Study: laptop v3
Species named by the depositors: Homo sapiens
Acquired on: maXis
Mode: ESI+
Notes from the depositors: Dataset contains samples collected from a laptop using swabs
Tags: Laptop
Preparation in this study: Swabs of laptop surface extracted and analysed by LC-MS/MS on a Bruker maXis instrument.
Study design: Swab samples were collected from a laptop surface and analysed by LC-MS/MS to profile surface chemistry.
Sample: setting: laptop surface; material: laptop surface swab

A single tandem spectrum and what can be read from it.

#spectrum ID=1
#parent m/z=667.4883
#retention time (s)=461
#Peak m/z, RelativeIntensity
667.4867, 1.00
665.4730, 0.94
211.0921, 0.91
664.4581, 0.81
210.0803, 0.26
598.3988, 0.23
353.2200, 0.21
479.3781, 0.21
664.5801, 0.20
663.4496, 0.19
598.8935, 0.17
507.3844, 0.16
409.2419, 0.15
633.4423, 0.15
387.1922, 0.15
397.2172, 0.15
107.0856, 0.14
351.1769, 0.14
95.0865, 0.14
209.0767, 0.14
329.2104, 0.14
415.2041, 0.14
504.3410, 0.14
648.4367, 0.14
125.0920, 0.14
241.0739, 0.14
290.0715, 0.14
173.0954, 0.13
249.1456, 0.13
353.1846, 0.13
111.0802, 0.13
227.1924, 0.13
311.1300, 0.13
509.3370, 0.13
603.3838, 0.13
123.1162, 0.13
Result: Low-mass fragments fit 123.1162 C9H15+, 107.0856 C8H11+, 95.0865 C7H11+. Formula: undetermined. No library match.
